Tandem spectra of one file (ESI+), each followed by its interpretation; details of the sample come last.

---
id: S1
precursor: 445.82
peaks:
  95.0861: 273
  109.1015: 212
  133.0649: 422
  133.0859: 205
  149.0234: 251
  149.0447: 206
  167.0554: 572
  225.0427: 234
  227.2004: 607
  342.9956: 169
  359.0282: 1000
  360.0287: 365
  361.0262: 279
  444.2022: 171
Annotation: Small ions: 109.1015 C8H13+, 95.0861 C7H11+. Formula: undetermined. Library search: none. RT = 24.2 min

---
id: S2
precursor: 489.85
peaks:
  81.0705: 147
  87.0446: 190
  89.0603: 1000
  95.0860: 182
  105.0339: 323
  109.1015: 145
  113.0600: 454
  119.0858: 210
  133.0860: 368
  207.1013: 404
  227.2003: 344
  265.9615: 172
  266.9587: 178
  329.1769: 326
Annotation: Small ions: 119.0858 C9H11+, 113.0600 C6H9O2+, 109.1015 C8H13+, 95.0860 C7H11+, 89.0603 C4H9O2+, 87.0446 C4H7O2+, 81.0705 C6H9+. Commonly read as 89.0603 (polyethylene glycol unit), though other structures fit. Formula: undetermined. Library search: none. RT = 24.2 min

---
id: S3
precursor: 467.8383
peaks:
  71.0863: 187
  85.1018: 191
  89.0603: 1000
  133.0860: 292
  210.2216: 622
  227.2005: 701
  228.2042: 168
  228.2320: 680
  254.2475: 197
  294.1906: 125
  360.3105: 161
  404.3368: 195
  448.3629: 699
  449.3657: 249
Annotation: Small ions: 89.0603 C4H9O2+, 85.1018 C6H13+, 71.0863 C5H11+. Commonly read as 89.0603 (polyethylene glycol unit), though other structures fit. Formula: undetermined. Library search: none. RT = 24.2 min

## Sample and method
Organism: Theonella swinhoei
MS platform: Q Exactive
Preparation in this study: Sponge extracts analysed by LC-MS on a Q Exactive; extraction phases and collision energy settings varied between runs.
Data set: Theonella swinhoei (white chemotype)
